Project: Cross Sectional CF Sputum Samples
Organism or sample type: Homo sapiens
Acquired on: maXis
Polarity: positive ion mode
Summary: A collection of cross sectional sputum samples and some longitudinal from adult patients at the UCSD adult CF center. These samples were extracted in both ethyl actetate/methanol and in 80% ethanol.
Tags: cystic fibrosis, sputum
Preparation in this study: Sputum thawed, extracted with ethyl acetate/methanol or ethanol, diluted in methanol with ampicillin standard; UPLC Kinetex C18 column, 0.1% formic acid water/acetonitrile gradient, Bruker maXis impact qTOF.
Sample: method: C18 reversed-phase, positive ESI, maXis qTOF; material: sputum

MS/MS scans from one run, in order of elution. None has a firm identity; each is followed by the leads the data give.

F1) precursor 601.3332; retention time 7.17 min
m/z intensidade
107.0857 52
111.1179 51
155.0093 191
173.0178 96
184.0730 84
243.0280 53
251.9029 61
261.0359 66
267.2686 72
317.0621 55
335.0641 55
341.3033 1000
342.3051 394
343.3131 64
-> Probably LPI 18:0, C27H53O12P, as [M+H]+.
Fragment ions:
  341.3033: C21H41O3+
  317.0621: C9H18O10P+
  267.2686: C18H35O+
  261.0359: C6H14O9P+
  155.0093: C3H8O5P+
  111.1179: C8H15+
  107.0857: C8H11+

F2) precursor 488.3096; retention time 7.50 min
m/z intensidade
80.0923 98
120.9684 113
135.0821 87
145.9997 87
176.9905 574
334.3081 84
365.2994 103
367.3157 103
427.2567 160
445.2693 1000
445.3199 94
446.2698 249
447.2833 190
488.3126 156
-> Tentatively the lipid LPE O-18:1 (C23H48NO6P, [M+Na]+).
Fragment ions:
  488.3126: C23H48NNaO6P+ precursor
  447.2833: C21H45NaO6P+ (loss of C2H3N)
  445.2693: C21H43NaO6P+ (loss of C2H5N)
  427.2567: C21H41NaO5P+ (loss of C2H7NO)
  367.3157: C21H44NaO3+
  145.9997: C4H5NO3P+
  120.9684: C2H2O4P+

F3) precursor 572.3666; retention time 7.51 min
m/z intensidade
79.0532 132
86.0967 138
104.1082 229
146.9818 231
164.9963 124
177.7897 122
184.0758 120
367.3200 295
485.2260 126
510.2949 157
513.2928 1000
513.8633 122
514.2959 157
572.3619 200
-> The ion is C28H56NNaO7P+.
Fragment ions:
  572.3619: C28H56NNaO7P+ precursor
  513.2928: C25H47NaO7P+ (loss of C3H9N)
  146.9818: C2H5NaO4P+
  86.0967: C5H12N+
  79.0532: C6H7+

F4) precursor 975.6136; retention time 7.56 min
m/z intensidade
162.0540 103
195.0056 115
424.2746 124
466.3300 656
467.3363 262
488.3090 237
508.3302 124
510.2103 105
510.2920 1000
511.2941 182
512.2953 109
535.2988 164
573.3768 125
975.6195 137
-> Best ion formula, uncertain: C53H87N2O14+.
Structure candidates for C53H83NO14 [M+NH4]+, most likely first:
  001, RAD, COC1CC2CCC(C)C(O)(O2)C(=O)C(=O)N2CCCCC2C(=O)OC(C(C)CC2CCC(OCCO)C(OC)C2)CC(=O)C(C)C=C(C)C(O)C(OC)C(=O)C(C)CC(C)C=CC=CC=C1C 0.10
  not listed 0.90
Fragment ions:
  975.6195: C53H87N2O14+ precursor
  512.2953: C37H38NO+
  510.2920: C23H44NO11+
  510.2103: C28H32NO8+
  466.3300: C30H44NO3+
  162.0540: C9H8NO2+

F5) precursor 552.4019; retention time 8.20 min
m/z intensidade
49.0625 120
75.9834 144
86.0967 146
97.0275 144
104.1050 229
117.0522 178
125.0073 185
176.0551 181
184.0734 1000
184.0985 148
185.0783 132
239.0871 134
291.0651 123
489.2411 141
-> C28H59NO7P+; most likely C28H58NO7P as [M+H]+. No structure assigned.

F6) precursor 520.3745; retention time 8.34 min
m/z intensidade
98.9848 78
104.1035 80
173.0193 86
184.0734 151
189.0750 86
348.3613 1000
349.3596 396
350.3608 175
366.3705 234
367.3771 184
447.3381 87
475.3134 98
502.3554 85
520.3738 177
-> Tentatively the lipid LPE O-22:2 (C27H54NO6P, [M+H]+). This scan alone may not settle the call.
Fragment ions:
  520.3738: C27H55NO6P+ precursor
  366.3705: C24H48NO+
  348.3613: C24H46N+
  98.9848: H4O4P+

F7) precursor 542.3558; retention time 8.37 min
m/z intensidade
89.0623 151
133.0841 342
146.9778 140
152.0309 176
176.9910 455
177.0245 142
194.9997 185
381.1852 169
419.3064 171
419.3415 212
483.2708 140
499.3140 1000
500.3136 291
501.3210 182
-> Best ion formula, uncertain: C27H54NNaO6P+. This scan alone may not settle the call.

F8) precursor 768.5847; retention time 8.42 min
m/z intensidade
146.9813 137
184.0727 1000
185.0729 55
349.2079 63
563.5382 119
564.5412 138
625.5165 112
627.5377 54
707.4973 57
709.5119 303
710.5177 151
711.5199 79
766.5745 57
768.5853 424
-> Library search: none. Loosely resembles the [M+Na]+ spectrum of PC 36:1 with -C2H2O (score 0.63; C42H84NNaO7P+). Formula: undetermined. Losses from the precursor: C3H9N to 709.5119.

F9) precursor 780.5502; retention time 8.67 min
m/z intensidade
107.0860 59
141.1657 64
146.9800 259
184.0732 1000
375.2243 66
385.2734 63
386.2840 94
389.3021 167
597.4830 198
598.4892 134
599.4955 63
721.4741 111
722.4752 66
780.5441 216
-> Probably PC 36:5, C44H78NO8P, as [M+H]+.
Fragment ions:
  722.4752: C40H69NO8P+ (loss of C4H10)
  389.3021: C25H41O3+
  107.0860: C8H11+

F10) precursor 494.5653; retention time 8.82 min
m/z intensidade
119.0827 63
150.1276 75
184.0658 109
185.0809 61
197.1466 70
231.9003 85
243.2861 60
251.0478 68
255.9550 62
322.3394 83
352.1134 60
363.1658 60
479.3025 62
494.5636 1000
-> Best ion formula, uncertain: C34H72N+.

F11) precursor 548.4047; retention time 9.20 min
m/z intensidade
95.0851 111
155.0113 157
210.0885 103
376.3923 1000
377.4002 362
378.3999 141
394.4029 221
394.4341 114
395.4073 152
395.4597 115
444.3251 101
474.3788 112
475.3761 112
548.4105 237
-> Tentatively the lipid LPE O-24:2 (C29H58NO6P, [M+H]+). This scan alone may not settle the call.
Fragment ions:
  548.4105: C29H59NO6P+ precursor
  444.3251: C24H47NO4P+
  395.4597: C28H59+
  394.4029: C26H52NO+
  376.3923: C26H50N+
  210.0885: C7H17NO4P+
  155.0113: C3H8O5P+
  95.0851: C7H11+

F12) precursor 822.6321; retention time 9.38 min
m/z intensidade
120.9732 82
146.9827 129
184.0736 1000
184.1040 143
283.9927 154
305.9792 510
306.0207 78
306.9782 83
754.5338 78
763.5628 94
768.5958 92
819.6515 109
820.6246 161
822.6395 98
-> The ion is C48H89NO7P+. This scan alone may not settle the call.

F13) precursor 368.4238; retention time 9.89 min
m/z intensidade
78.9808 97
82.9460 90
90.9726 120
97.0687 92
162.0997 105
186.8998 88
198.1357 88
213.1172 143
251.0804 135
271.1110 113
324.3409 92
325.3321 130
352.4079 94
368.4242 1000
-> Best ion formula, uncertain: C25H54N+. This scan alone may not settle the call.

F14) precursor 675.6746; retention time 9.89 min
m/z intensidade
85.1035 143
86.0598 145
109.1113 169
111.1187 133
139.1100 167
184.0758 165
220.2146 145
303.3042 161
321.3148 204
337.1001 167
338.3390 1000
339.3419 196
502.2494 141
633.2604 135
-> Best ion formula, uncertain: C44H87N2O2+. Much of the strong signal is not assigned to this ion.

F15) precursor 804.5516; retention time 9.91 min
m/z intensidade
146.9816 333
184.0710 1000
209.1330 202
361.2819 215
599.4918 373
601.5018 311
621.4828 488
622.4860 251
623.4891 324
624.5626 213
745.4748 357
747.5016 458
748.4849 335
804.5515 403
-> Best ion formula, uncertain: C46H79NO8P+.

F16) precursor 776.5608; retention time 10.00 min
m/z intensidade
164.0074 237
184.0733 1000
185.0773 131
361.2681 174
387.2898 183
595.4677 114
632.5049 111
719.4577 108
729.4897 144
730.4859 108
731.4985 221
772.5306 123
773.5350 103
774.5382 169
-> Best ion formula, uncertain: C45H79NO7P+.
Fragment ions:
  731.4985: C43H72O7P+ (loss of C2H7N)
  387.2898: C25H39O3+

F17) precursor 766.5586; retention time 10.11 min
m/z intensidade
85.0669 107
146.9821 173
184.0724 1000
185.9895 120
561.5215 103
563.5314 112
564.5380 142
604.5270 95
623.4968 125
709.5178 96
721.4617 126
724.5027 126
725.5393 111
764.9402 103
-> Best ion formula, uncertain: C40H81NO10P+. Class: Glycerophospholipids.
Fragment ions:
  564.5380: C36H70NO3+
  561.5215: C37H69O3+

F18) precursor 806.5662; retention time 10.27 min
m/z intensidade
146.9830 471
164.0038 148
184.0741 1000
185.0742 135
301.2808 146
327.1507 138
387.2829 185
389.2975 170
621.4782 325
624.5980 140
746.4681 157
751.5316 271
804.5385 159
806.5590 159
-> Best ion formula, uncertain: C46H81NO8P+. Class: Glycerophospholipids.
Fragment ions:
  751.5316: C43H76O8P+ (loss of C3H5N)
  621.4782: C40H63NO4+•
  146.9830: C4H4O4P+

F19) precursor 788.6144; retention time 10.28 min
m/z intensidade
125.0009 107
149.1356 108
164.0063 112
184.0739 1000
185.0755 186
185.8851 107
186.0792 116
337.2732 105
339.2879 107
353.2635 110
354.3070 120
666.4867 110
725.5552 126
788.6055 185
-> C44H87NO8P+; most likely C44H86NO8P as [M+H]+. No structure assigned. Class: Glycerophospholipids.
Fragment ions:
  339.2879: C21H39O3+
  337.2732: C21H37O3+
  125.0009: C2H6O4P+

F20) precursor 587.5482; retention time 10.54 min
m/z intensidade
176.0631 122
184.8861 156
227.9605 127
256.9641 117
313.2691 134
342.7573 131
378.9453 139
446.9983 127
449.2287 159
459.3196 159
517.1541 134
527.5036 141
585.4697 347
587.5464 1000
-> Best ion formula, uncertain: C36H72N2NaO2+. Another ion of the same compound would help confirm this. Much of the strong signal is not assigned to this ion.

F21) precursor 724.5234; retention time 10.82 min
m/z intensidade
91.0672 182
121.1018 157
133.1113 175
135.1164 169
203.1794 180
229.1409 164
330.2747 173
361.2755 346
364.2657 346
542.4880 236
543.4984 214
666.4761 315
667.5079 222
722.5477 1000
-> Best ion formula, uncertain: C41H75NO7P+. This scan alone may not settle the call.

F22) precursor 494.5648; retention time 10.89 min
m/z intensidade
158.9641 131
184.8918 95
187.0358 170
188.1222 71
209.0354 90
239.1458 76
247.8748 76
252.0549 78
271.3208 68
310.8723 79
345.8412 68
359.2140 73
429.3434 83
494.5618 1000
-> Best ion formula, uncertain: C34H72N+. This scan alone may not settle the call.

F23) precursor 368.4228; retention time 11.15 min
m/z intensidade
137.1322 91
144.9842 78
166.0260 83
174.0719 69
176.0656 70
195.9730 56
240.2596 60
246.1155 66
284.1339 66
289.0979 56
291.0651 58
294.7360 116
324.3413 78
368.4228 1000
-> Best ion formula, uncertain: C25H54N+. This scan alone may not settle the call.

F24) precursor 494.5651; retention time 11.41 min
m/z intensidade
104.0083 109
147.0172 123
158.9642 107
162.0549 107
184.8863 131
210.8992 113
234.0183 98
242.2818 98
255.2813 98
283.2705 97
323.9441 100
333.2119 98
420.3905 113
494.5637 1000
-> Best ion formula, uncertain: C34H72N+.

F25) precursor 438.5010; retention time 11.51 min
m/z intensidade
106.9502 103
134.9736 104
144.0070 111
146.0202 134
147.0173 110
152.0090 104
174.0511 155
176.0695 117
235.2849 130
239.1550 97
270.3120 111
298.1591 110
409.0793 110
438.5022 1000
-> Best ion formula, uncertain: C30H64N+. This scan alone may not settle the call. Much of the strong signal is not assigned to this ion.

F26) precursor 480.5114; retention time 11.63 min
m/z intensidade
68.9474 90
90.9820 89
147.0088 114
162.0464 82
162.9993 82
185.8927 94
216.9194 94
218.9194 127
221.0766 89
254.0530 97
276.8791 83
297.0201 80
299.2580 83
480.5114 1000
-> Best ion formula, uncertain: C32H66NO+. This scan alone may not settle the call.

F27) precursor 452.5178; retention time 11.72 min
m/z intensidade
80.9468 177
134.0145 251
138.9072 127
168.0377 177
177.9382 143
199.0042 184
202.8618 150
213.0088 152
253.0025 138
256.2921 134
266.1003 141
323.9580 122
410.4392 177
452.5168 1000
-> Best ion formula, uncertain: C31H66N+. This scan alone may not settle the call. Much of the strong signal is not assigned to this ion.

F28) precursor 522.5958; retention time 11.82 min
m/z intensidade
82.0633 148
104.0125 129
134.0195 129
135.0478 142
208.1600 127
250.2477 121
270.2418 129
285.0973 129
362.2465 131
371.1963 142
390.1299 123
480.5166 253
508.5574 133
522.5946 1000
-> Best ion formula, uncertain: C36H76N+. This scan alone may not settle the call. Much of the strong signal is not assigned to this ion.

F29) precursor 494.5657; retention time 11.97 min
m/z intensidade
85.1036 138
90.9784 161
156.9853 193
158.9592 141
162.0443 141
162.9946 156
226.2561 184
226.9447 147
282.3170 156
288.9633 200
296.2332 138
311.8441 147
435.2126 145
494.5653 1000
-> Best ion formula, uncertain: C34H72N+. Much of the strong signal is not assigned to this ion.
